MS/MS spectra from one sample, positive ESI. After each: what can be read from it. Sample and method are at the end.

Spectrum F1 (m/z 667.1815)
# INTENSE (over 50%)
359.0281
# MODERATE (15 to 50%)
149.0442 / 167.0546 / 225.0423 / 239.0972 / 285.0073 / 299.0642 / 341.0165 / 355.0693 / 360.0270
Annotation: Reads as siloxane background ion. tR 14.7 min.

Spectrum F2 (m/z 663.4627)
# INTENSE (over 50%)
495.2669 [C30H40O4P+]
# MODERATE (15 to 50%)
439.2023 [C26H32O4P+] / 496.2672 / 551.3295 [C34H48O4P+] / 552.3329 / 607.3914 [C38H56O4P+ (C4H8 lost)]
# FAINT (up to 15%)
383.1435 [C22H24O4P+] / 440.2041 / 497.2678 / 608.3904
Annotation: Likely Tris(2,4-di-tert-butylphenyl)phosphate, CC(C)(C)c1ccc(OP(=O)(Oc2ccc(C(C)(C)C)cc2C(C)(C)C)Oc2ccc(C(C)(C)C)cc2C(C)(C)C)c(C(C)(C)C)c1 (C42H63O4P, [M+H]+). Likely class: Organic phosphoric acids and derivatives. tR 15.2 min.
Ranked candidates for C42H63O4P [M+H]+: Tris(2,4-di-tert-butylphenyl)phosphate, CC(C)(C)c1ccc(OP(=O)(Oc2ccc(C(C)(C)C)cc2C(C)(C)C)Oc2ccc(C(C)(C)C)cc2C(C)(C)C)c(C(C)(C)C)c1 (0.84); not listed (0.16)

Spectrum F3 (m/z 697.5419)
# INTENSE (over 50%)
401.2664 / 697.5398 [C42H74NaO6+ (precursor)]
# MODERATE (15 to 50%)
323.2563
# FAINT (up to 15%)
95.0497 [C6H7O+] / 301.2497 [C19H34NaO+] / 302.2541 / 319.2611 / 495.2744 / 599.5215 [C36H71O6+ (C6H3Na lost)] / 641.5247
Annotation: Ion C42H74NaO6+, likely [M+Na]+ of C42H74O6; structure open. Likely class: Steroids and steroid derivatives. This ion alone may not settle the call. tR 15.4 min.

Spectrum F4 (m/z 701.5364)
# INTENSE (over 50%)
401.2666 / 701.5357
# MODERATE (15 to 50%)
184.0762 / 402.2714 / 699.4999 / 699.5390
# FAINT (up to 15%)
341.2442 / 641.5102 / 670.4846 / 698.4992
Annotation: Mass differences fit C2H4O2 to 641.5102. Formula: undetermined. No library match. tR 15.3 min.

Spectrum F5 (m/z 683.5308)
# INTENSE (over 50%)
401.2647 [C23H38NaO4+] / 683.5222 [C41H72NaO6+ (precursor)]
# MODERATE (15 to 50%)
402.2676 / 403.2831
# FAINT (up to 15%)
125.0237 [C6H5O3+] / 401.2201 / 403.2324 / 495.2541 / 623.4889 / 624.5129
Annotation: Best ion formula, uncertain: C41H72NaO6+. This scan alone may not settle the call. tR 16.9 min.

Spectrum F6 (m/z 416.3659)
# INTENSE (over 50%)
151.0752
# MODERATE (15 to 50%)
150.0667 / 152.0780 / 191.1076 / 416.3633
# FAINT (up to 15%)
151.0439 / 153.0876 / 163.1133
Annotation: Ranked ion formulas (unconfirmed): C26H46N3O+ (50% of fragment height). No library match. tR 15.8 min.

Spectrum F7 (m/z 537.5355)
# INTENSE (over 50%)
282.2782 [C18H36NO+]
# MODERATE (15 to 50%)
283.2839 / 299.3010
# FAINT (up to 15%)
183.0717 / 233.1470 / 256.2627 [C16H34NO+] / 257.0337 / 281.2962 [C18H37N2+] / 284.2957 / 311.2923
Annotation: Tentatively N-[2-(hexadecanoylamino)ethyl]hexadecanamide, CCCCCCCCCCCCCCCC(=O)NCCNC(=O)CCCCCCCCCCCCCCC or a related isomer (C34H68N2O2, [M+H]+). Likely class: Fatty Acyls. tR 14.4 min.
Ranked candidates for C34H68N2O2 [M+H]+: N-[2-(hexadecanoylamino)ethyl]hexadecanamide, CCCCCCCCCCCCCCCC(=O)NCCNC(=O)CCCCCCCCCCCCCCC (0.39); not listed (0.61)

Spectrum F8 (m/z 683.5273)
# INTENSE (over 50%)
401.2667 / 683.5229 [C41H72NaO6+ (precursor)]
# MODERATE (15 to 50%)
95.0849 [C7H11+] / 193.0838 [C9H14NaO3+] / 211.0948 [C9H16NaO4+] / 345.2405 / 402.2680 / 403.2815 [C23H40NaO4+] / 607.3785 / 623.4874
Annotation: Best ion formula, uncertain: C41H72NaO6+. tR 16.9 min.

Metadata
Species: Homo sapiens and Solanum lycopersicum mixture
MS platform: maXis
Run details: serum percent: 50; material: mixture of human serum (NIST SRM 1950), human fecal extracts and tomato seedling extract; extract: 70/30 methanol/water, SPE Oasis HLB
Dataset: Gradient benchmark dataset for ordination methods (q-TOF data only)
